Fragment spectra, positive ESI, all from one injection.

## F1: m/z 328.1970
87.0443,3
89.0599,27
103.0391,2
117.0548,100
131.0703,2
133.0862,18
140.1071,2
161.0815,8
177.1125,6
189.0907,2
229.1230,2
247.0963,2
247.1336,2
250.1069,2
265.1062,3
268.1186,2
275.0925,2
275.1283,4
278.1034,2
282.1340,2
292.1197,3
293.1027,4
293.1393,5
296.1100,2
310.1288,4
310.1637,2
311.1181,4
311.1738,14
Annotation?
Tentatively COC(=O)COCCOCCOCCOCCOCCO or a related isomer (C13H26O8, [M+NH4]+). Retention 3.8 min.
Peak formulas, by exact mass: 89.0599: C4H9O2+ | 117.0548: C5H9O3+ | 133.0862: C6H13O3+ | 161.0815: C7H13O4+ | 177.1125: C8H17O4+
Candidates for C13H26O8 [M+NH4]+, with the chance of each: COC(=O)COCCOCCOCCOCCOCCO, p=0.24 | other, p=0.76

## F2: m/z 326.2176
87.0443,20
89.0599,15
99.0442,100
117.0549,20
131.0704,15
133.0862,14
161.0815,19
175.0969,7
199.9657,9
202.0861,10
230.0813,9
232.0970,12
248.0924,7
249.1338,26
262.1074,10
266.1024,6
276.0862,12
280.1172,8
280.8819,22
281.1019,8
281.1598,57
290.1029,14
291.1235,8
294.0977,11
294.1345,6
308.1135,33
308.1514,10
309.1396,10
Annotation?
Likely formula C14H28O7 ([M+NH4]+, ion C14H32NO7+). Retention 3.8 min.
Peak formulas, by exact mass: 87.0443: C4H7O2+ | 89.0599: C4H9O2+ | 99.0442: C5H7O2+ | 117.0549: C5H9O3+ | 131.0704: C6H11O3+ | 133.0862: C6H13O3+ | 161.0815: C7H13O4+ | 175.0969: C8H15O4+ | 249.1338: C11H21O6+ loss of C3H11NO | 281.1598: C12H25O7+ loss of C2H7N

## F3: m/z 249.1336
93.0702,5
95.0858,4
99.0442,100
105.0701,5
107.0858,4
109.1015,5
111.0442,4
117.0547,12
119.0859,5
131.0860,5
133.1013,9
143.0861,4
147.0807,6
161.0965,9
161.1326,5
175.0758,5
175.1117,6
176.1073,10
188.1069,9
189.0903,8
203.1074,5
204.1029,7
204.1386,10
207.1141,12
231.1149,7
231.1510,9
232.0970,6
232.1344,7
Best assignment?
Likely formula C11H20O6 ([M+H]+, ion C11H21O6+). A better scan would help confirm this. Retention 3.8 min.
Peak formulas, by exact mass: 93.0702: C7H9+ | 95.0858: C7H11+ | 99.0442: C5H7O2+ | 105.0701: C8H9+ | 107.0858: C8H11+ | 109.1015: C8H13+ | 111.0442: C6H7O2+ | 117.0547: C5H9O3+ | 119.0859: C9H11+ | 131.0860: C10H11+ | 133.1013: C10H13+ | 147.0807: C10H11O+
Candidates for C11H20O6 [M+H]+, with the chance of each: 2-[2-[2-(2-hydroxyethoxy)ethoxy]ethoxy]ethyl prop-2-enoate, C=CC(=O)OCCOCCOCCOCCO, p=0.37 | 2-[2-(2-hydroxyethoxy)ethoxy]ethyl 4-oxopentanoate, CC(=O)CCC(=O)OCCOCCOCCO, p=0.03 | other, p=0.60

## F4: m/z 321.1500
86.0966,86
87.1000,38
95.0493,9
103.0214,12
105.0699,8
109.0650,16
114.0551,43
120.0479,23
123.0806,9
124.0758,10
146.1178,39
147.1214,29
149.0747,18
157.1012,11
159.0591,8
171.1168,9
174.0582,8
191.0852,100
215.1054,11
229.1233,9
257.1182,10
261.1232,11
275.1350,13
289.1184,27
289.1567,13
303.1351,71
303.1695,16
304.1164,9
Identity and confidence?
By mass alone: 171.1168 C13H15+, 157.1012 C12H13+, 146.1178 C7H16NO2+, 123.0806 C8H11O+, 114.0551 C5H8NO2+, 109.0650 C7H9O+, 105.0699 C8H9+, 95.0493 C6H7O+, 86.0966 C5H12N+. Commonly read as 86.0966 (leucine or isoleucine immonium), though other structures fit. Retention 3.8 min.

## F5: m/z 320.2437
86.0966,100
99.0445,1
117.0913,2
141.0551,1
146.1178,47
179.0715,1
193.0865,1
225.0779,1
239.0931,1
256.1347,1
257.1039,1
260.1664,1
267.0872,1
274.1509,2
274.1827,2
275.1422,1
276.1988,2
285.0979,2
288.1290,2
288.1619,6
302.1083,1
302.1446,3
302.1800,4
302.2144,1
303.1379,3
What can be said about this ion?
Likely formula C16H33NO5 ([M+H]+, ion C16H34NO5+). A better scan would help confirm this. Retention 3.8 min.
Peak formulas, by exact mass: 86.0966: C5H12N+ | 146.1178: C7H16NO2+

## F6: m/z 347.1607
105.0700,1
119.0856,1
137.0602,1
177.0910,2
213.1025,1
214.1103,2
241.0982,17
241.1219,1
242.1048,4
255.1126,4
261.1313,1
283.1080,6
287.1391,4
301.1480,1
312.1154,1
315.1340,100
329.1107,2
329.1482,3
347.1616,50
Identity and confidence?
Tentatively COc1cc(-c2nc3c(n2O)C(=O)CC(C)(C)C3)cc(OC)c1OC or a related isomer (C18H22N2O5, [M+H]+). Retention 3.8 min.
Peak formulas, by exact mass: 241.0982: C14H13N2O2+ | 255.1126: C15H15N2O2+ loss of C3H8O3 | 283.1080: C16H15N2O3+ loss of C2H8O2 | 287.1391: C16H19N2O3+ loss of C2H4O2 | 315.1340: C17H19N2O4+ loss of CH4O | 347.1616: C18H23N2O5+ (precursor)

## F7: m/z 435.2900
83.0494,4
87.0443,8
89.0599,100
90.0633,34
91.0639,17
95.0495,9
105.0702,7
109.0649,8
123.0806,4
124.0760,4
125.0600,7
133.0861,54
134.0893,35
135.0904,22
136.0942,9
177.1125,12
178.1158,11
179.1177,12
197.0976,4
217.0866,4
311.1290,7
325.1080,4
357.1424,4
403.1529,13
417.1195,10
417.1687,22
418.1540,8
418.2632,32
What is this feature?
Losses from the precursor: NH3 to 418.2632. By mass alone: 133.0861 C6H13O3+, 125.0600 C7H9O2+, 109.0649 C7H9O+, 105.0702 C8H9+, 95.0495 C6H7O+, 89.0599 C4H9O2+, 87.0443 C4H7O2+. Commonly read as 133.0861 (polyethylene glycol unit), 89.0599 (polyethylene glycol unit), though other structures fit. Retention 3.8 min.

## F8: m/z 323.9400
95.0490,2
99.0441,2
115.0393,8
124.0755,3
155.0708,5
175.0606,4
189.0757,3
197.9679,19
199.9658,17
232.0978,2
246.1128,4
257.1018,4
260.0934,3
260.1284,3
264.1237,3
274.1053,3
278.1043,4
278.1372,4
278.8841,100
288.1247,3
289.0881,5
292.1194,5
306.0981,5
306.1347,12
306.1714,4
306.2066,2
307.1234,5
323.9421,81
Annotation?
By mass alone: 115.0393 C5H7O3+. Retention 3.8 min.

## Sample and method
Source given for the study: environmental samples
Instrument: Q Exactive
Extract: solid-phase extraction (PPL)
Material: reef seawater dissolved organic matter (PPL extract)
Setting: coral reef, Moorea
Dataset: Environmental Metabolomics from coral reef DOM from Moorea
